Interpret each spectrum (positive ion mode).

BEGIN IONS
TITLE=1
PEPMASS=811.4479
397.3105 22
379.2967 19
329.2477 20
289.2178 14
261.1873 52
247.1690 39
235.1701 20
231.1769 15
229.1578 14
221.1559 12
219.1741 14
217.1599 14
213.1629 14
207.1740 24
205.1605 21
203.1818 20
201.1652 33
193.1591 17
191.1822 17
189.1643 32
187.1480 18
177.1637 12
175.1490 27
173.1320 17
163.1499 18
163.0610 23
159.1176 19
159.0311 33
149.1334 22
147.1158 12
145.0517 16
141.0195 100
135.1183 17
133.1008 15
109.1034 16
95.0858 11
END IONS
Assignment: Likely Spinasaponin B, CC1(C)CCC2(C(=O)O)CCC3(C)C(=CCC4C5(C)CCC(OC6OC(C(=O)O)C(O)C(OC7OC(CO)C(O)C(O)C7O)C6O)C(C)(CO)C5CCC43C)C2C1 or a close isomer (C42H66O15, [M+H]+). tR 280 s.
Peak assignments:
397.3105 C27H41O2+
329.2477 C22H33O2+
289.2178 C19H29O2+
261.1873 C17H25O2+
235.1701 C15H23O2+
231.1769 C16H23O+
221.1559 C14H21O2+
217.1599 C15H21O+
205.1605 C14H21O+
203.1818 C15H23+
201.1652 C15H21+
193.1591 C13H21O+
189.1643 C14H21+
177.1637 C13H21+
175.1490 C13H19+
163.1499 C12H19+
163.0610 C6H11O5+
159.1176 C12H15+
149.1334 C11H17+
141.0195 C6H5O4+
135.1183 C10H15+
95.0858 C7H11+
Ranked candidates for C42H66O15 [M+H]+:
Azukisaponin III, CC1(C(=O)O)CCC2(C)CCC3(C)C(=CCC4C5(C)CCC(OC6OC(C(=O)O)C(O)C(O)C6OC6OC(CO)C(O)C(O)C6O)C(C)(CO)C5CCC43C)C2C1 0.07
Spinasaponin B, CC1(C)CCC2(C(=O)O)CCC3(C)C(=CCC4C5(C)CCC(OC6OC(C(=O)O)C(O)C(OC7OC(CO)C(O)C(O)C7O)C6O)C(C)(CO)C5CCC43C)C2C1 0.03
something else 0.90

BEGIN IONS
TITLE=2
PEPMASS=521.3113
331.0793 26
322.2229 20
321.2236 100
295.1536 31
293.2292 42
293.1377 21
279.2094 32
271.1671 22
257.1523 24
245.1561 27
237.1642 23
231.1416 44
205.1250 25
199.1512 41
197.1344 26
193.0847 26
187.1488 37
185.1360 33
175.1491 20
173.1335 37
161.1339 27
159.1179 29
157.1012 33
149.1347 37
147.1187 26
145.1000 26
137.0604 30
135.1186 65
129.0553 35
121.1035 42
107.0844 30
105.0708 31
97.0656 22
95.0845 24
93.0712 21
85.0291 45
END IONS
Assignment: Composition C29H45O8+; not identified further. tR 281 s.

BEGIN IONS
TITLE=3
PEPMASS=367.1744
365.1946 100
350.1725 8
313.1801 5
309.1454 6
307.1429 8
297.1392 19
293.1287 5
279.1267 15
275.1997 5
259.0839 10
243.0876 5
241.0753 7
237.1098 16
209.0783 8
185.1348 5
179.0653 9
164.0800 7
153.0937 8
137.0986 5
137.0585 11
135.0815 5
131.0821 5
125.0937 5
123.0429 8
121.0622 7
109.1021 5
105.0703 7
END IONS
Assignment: Tentative composition C17H28NaO7+. This spectrum alone may not be enough to confirm it. Much of the strong signal is not assigned to this ion. tR 267 s.

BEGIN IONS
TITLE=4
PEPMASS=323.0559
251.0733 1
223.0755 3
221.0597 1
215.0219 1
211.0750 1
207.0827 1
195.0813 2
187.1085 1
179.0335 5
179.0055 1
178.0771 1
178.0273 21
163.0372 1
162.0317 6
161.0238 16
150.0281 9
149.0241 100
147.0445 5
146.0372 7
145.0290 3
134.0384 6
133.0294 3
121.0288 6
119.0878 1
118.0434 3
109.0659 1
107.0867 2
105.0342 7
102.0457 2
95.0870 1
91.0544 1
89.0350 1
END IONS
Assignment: [M+H]+ of C18H10O6; a weak lead is 7-hydroxy-6-(2-oxochromen-7-yl)oxychromen-2-one, O=c1ccc2ccc(Oc3cc4ccc(=O)oc4cc3O)cc2o1 or something close to it. Likely class: Coumarins and derivatives. tR 277 s.
Peak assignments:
178.0273 C9H6O4+•
161.0238 C9H5O3+ loss of C9H6O3
149.0241 C8H5O3+ loss of C10H6O3
121.0288 C7H5O2+
105.0342 C7H5O+
Ranked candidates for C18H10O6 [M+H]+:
Edgeworin, O=c1ccc2ccc(Oc3cc4ccc(O)cc4oc3=O)cc2o1 0.15
7-hydroxy-6-(2-oxochromen-7-yl)oxychromen-2-one, O=c1ccc2ccc(Oc3cc4ccc(=O)oc4cc3O)cc2o1 0.07
4-hydroxy-3-(2-oxochromen-3-yl)oxychromen-2-one, O=c1oc2ccccc2cc1Oc1c(O)c2ccccc2oc1=O 0.05
8-hydroxy-7-(2-oxochromen-7-yl)oxychromen-2-one, O=c1ccc2ccc(Oc3ccc4ccc(=O)oc4c3O)cc2o1 0.04
O=c1ccc2ccc(Oc3c(O)ccc4ccc(=O)oc34)cc2o1 (in silico) 0.04
something else 0.65

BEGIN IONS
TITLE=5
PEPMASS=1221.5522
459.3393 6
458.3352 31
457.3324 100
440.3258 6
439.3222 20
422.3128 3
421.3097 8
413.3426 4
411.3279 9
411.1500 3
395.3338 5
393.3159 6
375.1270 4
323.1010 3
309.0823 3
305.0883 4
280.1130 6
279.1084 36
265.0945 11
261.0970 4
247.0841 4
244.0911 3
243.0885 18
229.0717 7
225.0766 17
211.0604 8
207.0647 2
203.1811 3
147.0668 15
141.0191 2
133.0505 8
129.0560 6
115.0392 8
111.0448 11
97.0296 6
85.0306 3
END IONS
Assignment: [M+H]+ of C57H88O28; a weak lead is CC1OC(OC2C(OC(=O)C34CCC(C)(C)CC3C3=CCC5C6(C)CC(O)C(OC7OC(C(=O)O)C(O)C(O)C7O)C(C)(C(=O)O)C6CCC5(C)C3(C)CC4)OCC(O)C2O)C(O)C(OC2OCC(O)(CO)C2O)C1OC1OCC(O)C(O)C1O or something close to it. tR 272 s.
Peak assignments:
457.3324 C29H45O4+
439.3222 C29H43O3+
413.3426 C28H45O2+
411.3279 C28H43O2+
395.3338 C28H43O+
393.3159 C28H41O+
279.1084 C11H19O8+
265.0945 C10H17O8+
261.0970 C11H17O7+
247.0841 C10H15O7+
243.0885 C11H15O6+
229.0717 C10H13O6+
225.0766 C11H13O5+
211.0604 C10H11O5+
147.0668 C6H11O4+
133.0505 C5H9O4+
129.0560 C6H9O3+
115.0392 C5H7O3+
111.0448 C6H7O2+
97.0296 C5H5O2+

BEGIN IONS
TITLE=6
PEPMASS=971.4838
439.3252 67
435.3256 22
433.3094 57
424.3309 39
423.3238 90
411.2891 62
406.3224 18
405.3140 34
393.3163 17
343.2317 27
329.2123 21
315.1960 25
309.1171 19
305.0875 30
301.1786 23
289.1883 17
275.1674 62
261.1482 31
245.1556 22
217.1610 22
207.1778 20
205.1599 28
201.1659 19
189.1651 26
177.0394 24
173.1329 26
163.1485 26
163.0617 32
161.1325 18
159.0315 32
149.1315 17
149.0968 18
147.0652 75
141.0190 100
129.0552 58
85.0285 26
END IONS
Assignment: Composition C48H75O20+; not identified further. A better scan would help confirm this. tR 264 s.
Peak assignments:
439.3252 C29H43O3+
435.3256 C30H43O2+
411.2891 C27H39O3+
393.3163 C28H41O+
329.2123 C21H29O3+
315.1960 C20H27O3+
305.0875 C12H17O9+
275.1674 C17H23O3+
245.1556 C16H21O2+
217.1610 C15H21O+
205.1599 C14H21O+
201.1659 C15H21+
189.1651 C14H21+
177.0394 C6H9O6+
173.1329 C13H17+
163.1485 C12H19+
163.0617 C6H11O5+
161.1325 C12H17+
149.0968 C10H13O+
147.0652 C6H11O4+
141.0190 C6H5O4+
129.0552 C6H9O3+
85.0285 C4H5O2+

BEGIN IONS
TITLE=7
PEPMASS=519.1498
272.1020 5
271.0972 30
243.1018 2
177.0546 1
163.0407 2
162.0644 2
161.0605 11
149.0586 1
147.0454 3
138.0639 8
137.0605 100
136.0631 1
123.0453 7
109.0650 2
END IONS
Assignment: Likely 6'-Malonyl-3-Glu Medicarpin (NMR), COc1ccc2c(c1)OC1c3ccc(OC4OC(COC(=O)CC(=O)O)C(O)C(O)C4O)cc3OCC21 or a close isomer (C25H26O12, [M+H]+). tR 264 s.
Peak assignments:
271.0972 C16H15O4+
161.0605 C10H9O2+
137.0605 C8H9O2+
123.0453 C7H7O2+
Ranked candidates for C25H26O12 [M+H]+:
6'-Malonyl-3-Glu Medicarpin (NMR), COc1ccc2c(c1)OC1c3ccc(OC4OC(COC(=O)CC(=O)O)C(O)C(O)C4O)cc3OCC21 0.90
something else 0.10

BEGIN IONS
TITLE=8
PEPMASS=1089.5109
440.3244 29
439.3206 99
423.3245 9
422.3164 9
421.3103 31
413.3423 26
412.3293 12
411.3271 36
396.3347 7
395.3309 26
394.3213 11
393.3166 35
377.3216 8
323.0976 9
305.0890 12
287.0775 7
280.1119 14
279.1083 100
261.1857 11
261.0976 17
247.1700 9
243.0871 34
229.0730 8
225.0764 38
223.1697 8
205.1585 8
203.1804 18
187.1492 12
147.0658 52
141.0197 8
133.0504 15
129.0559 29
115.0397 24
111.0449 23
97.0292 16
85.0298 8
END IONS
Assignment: [M+H]+ of C52H80O24; a weak lead is 3-GluA-28-Xyl(1-4)Rha(1-2)Ara Medicagenic acid (NMR), CC1OC(OC2C(OC(=O)C34CCC(C)(C)CC3C3=CCC5C6(C)CC(O)C(OC7OC(C(=O)O)C(O)C(O)C7O)C(C)(C(=O)O)C6CCC5(C)C3(C)CC4)OCC(O)C2O)C(O)C(O)C1OC1OCC(O)C(O)C1O or something close to it. tR 273 s.
Peak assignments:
439.3206 C29H43O3+
421.3103 C29H41O2+
413.3423 C28H45O2+
411.3271 C28H43O2+
395.3309 C28H43O+
393.3166 C28H41O+
377.3216 C28H41+
323.0976 C12H19O10+
305.0890 C12H17O9+
287.0775 C12H15O8+
279.1083 C11H19O8+
261.1857 C17H25O2+
261.0976 C11H17O7+
247.1700 C16H23O2+
243.0871 C11H15O6+
229.0730 C10H13O6+
225.0764 C11H13O5+
223.1697 C14H23O2+
203.1804 C15H23+
187.1492 C14H19+
147.0658 C6H11O4+
141.0197 C6H5O4+
133.0504 C5H9O4+
129.0559 C6H9O3+
115.0397 C5H7O3+
111.0449 C6H7O2+
97.0292 C5H5O2+
85.0298 C4H5O2+
Ranked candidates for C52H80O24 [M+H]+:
3-GluA-28-Xyl(1-4)Rha(1-2)Ara Medicagenic acid (NMR), CC1OC(OC2C(OC(=O)C34CCC(C)(C)CC3C3=CCC5C6(C)CC(O)C(OC7OC(C(=O)O)C(O)C(O)C7O)C(C)(C(=O)O)C6CCC5(C)C3(C)CC4)OCC(O)C2O)C(O)C(O)C1OC1OCC(O)C(O)C1O 0.63
CC1OC(OC2C(OC(=O)C34CCC(C)(C)CC3C3=CCC5C6(C)CC(O)C(OC7OC(C(=O)O)C(O)C(O)C7O)C(C)(C(=O)O)C6CCC5(C)C3(C)CC4)OC(CO)C2O)C(O)C(O)C1OC1OC(CO)C(O)C1O 0.06
something else 0.31

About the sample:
Organism: Ceratotherium simum simum
Acquired on: maXis
Study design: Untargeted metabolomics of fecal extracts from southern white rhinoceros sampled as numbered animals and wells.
This injection: extract: methanol; material: feces; method: C18 RP-UHPLC, positive mode, Bruker maXis Impact
Study: SD Zoo - TheWilds - Maxis
